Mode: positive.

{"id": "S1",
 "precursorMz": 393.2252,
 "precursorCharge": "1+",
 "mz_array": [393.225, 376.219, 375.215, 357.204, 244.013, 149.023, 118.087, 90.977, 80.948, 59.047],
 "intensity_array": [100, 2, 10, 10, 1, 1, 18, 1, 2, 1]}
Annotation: Precursor loses H2O to 375.215, 2 H2O to 357.204. Small ions: 118.087 C5H12NO2+. RT 3.8 min.

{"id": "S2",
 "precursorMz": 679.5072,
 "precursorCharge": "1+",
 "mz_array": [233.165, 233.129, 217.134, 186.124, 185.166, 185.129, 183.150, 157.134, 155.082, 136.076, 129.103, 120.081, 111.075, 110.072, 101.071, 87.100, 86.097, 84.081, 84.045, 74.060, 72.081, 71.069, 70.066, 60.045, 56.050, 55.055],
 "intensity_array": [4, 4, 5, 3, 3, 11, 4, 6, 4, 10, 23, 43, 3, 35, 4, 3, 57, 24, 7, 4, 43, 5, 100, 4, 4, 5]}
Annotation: Small ions: 86.097 C5H12N+, 72.081 C4H10N+, 70.066 C4H8N+. Commonly read as 86.097 (leucine or isoleucine immonium), 70.066 (proline immonium), though other structures fit. RT 3.6 min.

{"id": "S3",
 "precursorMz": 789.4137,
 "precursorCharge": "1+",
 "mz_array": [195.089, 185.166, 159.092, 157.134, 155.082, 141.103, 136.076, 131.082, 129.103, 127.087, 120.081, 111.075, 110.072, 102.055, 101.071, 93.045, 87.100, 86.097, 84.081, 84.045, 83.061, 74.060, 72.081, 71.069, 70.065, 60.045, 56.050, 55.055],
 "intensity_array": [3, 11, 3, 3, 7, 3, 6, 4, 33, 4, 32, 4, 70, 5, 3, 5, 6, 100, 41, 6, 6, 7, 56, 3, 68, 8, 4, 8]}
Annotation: Small ions: 110.072 C5H8N3+, 86.097 C5H12N+, 70.065 C4H8N+. Commonly read as 110.072 (histidine immonium), 86.097 (leucine or isoleucine immonium), 70.065 (proline immonium), though other structures fit. RT 3.7 min.

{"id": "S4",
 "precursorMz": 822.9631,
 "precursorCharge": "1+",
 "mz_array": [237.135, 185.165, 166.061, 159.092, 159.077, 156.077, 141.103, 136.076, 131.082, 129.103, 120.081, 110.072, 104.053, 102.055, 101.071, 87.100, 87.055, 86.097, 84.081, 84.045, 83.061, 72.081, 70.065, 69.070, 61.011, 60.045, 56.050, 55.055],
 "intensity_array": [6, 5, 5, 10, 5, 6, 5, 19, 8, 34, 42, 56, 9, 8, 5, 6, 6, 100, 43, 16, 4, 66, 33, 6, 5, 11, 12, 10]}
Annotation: Small ions: 110.072 C5H8N3+, 86.097 C5H12N+, 72.081 C4H10N+. Commonly read as 110.072 (histidine immonium), 86.097 (leucine or isoleucine immonium), though other structures fit. RT 3.9 min.

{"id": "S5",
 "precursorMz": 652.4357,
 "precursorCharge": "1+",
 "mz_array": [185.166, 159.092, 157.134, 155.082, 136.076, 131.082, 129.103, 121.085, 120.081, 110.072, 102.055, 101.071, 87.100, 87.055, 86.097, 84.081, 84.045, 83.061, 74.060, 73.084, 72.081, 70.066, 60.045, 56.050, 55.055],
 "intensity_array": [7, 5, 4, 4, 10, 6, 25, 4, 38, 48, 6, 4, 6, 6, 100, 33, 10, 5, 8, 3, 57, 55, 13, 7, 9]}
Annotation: Small ions: 86.097 C5H12N+, 72.081 C4H10N+, 70.066 C4H8N+. Commonly read as 86.097 (leucine or isoleucine immonium), 70.066 (proline immonium), though other structures fit. RT 4.5 min.

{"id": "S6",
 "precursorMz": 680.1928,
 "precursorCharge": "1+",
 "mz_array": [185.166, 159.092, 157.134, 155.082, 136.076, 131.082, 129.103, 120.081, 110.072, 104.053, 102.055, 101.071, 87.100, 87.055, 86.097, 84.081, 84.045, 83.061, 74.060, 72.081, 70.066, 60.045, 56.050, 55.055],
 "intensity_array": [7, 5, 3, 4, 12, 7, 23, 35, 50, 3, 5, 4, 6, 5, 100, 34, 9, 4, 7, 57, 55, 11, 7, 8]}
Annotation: Small ions: 86.097 C5H12N+, 72.081 C4H10N+, 70.066 C4H8N+. Commonly read as 86.097 (leucine or isoleucine immonium), 70.066 (proline immonium), though other structures fit. RT 4.4 min.

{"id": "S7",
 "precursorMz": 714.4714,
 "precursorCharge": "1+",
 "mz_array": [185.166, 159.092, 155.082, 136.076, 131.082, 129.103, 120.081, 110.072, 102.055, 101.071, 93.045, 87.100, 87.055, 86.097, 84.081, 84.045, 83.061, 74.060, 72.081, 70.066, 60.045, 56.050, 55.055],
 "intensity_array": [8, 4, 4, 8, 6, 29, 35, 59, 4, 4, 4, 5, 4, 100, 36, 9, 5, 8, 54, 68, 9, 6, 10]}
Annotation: Small ions: 110.072 C5H8N3+, 86.097 C5H12N+, 70.066 C4H8N+. Commonly read as 110.072 (histidine immonium), 86.097 (leucine or isoleucine immonium), 70.066 (proline immonium), though other structures fit. RT 4.6 min.

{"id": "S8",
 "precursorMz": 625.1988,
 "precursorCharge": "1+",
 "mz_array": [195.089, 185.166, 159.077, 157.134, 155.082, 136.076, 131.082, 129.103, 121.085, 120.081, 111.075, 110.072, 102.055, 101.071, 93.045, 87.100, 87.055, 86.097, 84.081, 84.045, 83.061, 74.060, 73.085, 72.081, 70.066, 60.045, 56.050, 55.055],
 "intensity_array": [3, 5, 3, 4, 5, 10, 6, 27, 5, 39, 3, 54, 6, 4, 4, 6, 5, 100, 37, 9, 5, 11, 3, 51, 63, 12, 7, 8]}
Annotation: Small ions: 110.072 C5H8N3+, 86.097 C5H12N+, 70.066 C4H8N+. Commonly read as 110.072 (histidine immonium), 86.097 (leucine or isoleucine immonium), 70.066 (proline immonium), though other structures fit. RT 3.8 min.

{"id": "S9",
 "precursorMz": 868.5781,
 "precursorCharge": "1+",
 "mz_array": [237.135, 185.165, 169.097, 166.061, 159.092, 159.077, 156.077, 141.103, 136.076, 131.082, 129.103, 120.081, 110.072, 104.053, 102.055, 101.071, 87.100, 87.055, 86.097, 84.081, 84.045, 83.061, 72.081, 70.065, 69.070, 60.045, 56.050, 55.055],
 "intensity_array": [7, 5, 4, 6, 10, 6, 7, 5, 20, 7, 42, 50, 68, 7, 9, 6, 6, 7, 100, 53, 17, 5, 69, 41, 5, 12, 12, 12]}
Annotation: Small ions: 110.072 C5H8N3+, 86.097 C5H12N+, 72.081 C4H10N+. Commonly read as 110.072 (histidine immonium), 86.097 (leucine or isoleucine immonium), though other structures fit. RT 4.1 min.

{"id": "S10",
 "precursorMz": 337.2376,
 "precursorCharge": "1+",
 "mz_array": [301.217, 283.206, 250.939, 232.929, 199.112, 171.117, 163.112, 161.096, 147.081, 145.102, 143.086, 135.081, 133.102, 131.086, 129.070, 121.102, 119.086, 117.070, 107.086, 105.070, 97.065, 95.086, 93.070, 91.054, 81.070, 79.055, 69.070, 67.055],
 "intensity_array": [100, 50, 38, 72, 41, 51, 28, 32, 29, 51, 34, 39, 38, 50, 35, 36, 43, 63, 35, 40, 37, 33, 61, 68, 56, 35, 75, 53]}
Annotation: Precursor loses 2 H2O to 301.217, 3 H2O to 283.206. Ion C20H33O4+, likely [M+H]+ of C20H32O4; structure open. Estimated probability 0.72. RT 4.4 min.
Structure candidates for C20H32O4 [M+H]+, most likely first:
PGB1, CCCCCC(O)C=CC1=C(CCCCCCC(=O)O)C(=O)CC1 (16%)
something else (84%)

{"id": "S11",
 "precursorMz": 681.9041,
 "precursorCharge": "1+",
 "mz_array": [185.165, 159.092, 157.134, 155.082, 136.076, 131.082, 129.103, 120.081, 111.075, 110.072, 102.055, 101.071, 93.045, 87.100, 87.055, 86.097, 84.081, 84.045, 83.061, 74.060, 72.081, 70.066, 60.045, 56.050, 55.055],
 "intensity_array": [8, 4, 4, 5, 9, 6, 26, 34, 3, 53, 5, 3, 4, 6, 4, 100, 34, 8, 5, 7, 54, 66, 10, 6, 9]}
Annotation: Small ions: 86.097 C5H12N+, 72.081 C4H10N+, 70.066 C4H8N+. Commonly read as 86.097 (leucine or isoleucine immonium), 70.066 (proline immonium), though other structures fit. RT 3.9 min.

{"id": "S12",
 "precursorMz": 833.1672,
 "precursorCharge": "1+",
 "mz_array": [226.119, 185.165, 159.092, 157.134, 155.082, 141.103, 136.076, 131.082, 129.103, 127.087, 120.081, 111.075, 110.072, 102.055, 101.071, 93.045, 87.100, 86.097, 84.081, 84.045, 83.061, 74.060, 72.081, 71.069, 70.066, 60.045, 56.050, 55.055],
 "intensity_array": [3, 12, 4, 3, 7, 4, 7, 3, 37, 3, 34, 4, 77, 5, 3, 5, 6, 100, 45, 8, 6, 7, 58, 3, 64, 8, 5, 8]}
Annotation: Small ions: 110.072 C5H8N3+, 86.097 C5H12N+, 70.066 C4H8N+. Commonly read as 110.072 (histidine immonium), 86.097 (leucine or isoleucine immonium), 70.066 (proline immonium), though other structures fit. RT 4.0 min.

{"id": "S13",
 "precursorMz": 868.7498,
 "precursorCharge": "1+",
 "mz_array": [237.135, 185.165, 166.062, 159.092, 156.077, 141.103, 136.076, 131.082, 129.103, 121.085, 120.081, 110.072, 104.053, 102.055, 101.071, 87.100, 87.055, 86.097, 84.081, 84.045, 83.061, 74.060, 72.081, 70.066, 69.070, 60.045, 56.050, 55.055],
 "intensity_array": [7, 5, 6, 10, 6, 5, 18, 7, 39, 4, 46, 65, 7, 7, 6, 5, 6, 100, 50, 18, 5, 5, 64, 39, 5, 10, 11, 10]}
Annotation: Small ions: 110.072 C5H8N3+, 86.097 C5H12N+, 72.081 C4H10N+. Commonly read as 110.072 (histidine immonium), 86.097 (leucine or isoleucine immonium), though other structures fit. RT 4.2 min.

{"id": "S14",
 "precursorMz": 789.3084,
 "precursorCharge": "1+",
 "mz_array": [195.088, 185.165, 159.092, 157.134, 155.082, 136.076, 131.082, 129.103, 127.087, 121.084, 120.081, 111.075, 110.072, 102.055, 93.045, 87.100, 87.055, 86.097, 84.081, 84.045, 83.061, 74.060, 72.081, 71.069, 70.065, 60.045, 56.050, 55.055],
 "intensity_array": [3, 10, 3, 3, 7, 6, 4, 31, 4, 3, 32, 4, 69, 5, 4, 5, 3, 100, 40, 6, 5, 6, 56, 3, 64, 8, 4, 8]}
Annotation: Small ions: 110.072 C5H8N3+, 86.097 C5H12N+, 70.065 C4H8N+. Commonly read as 110.072 (histidine immonium), 86.097 (leucine or isoleucine immonium), 70.065 (proline immonium), though other structures fit. RT 3.7 min.

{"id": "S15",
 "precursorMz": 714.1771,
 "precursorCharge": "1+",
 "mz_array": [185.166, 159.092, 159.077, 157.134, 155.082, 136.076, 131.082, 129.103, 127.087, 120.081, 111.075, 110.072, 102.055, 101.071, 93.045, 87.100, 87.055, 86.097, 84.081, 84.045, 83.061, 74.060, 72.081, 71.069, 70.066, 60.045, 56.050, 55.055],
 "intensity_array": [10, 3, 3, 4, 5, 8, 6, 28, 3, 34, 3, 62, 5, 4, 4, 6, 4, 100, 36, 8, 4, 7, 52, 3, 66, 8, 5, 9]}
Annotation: Small ions: 110.072 C5H8N3+, 86.097 C5H12N+, 70.066 C4H8N+. Commonly read as 110.072 (histidine immonium), 86.097 (leucine or isoleucine immonium), 70.066 (proline immonium), though other structures fit. RT 4.1 min.

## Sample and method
Organism: Mus musculus
Acquired on: Q Exactive
Study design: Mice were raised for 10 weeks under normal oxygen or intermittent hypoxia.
Material: pulmonary artery
Dataset: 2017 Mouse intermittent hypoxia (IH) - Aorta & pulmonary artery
